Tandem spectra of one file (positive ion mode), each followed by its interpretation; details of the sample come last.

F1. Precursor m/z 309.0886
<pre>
m/z = 309.086 height = 50 ann = C17H13N2O4+ (precursor)
m/z = 295.105 height = 23
m/z = 291.085 height = 21
m/z = 282.095 height = 25
m/z = 281.094 height = 97 ann = C16H13N2O3+
m/z = 264.085 height = 177
m/z = 263.085 height = 1000 ann = C16H11N2O2+
m/z = 235.089 height = 67 ann = C15H11N2O+
m/z = 234.082 height = 49
m/z = 232.070 height = 29
m/z = 217.074 height = 39
m/z = 207.089 height = 79
m/z = 206.085 height = 181
m/z = 205.078 height = 89 ann = C14H9N2+
m/z = 180.082 height = 33
</pre>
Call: [M+H]+ of C17H12N2O4, probably Flazin, O=C(O)c1cc2c([nH]c3ccccc32)c(-c2ccc(CO)o2)n1. Class: Harmala alkaloids. Observed at 3.0 min.
Possible structures for C17H12N2O4 [M+H]+ (probability): Flazin, O=C(O)c1cc2c([nH]c3ccccc32)c(-c2ccc(CO)o2)n1, p=0.81; not listed, p=0.19

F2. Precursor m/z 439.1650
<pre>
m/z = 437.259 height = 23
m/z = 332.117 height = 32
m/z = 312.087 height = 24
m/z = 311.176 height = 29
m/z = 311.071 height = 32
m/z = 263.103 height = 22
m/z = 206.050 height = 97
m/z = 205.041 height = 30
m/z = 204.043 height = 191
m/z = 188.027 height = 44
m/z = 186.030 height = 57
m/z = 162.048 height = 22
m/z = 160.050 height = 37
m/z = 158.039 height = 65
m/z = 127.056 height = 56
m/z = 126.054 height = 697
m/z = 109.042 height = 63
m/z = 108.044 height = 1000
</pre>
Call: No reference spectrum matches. Candidate ion formulas, none certain: C22H23N4O6+ 0.10. Observed at 2.9 min.

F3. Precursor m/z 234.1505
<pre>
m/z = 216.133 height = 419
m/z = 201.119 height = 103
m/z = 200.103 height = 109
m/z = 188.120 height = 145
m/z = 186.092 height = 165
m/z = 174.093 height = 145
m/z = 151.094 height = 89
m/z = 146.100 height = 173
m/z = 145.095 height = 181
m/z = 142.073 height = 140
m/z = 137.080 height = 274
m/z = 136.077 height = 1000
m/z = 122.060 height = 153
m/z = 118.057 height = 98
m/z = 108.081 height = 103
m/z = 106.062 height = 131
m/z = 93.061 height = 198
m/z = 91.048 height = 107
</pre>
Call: Ion formula probably C14H20NO2+. Much of the strong signal is not assigned to this ion. Observed at 3.2 min.

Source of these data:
Species named by the depositors: Actinomyces
Instrument: micrOTOF-Q II
Project: Marine Actinos including LomC and Lym standards
Repository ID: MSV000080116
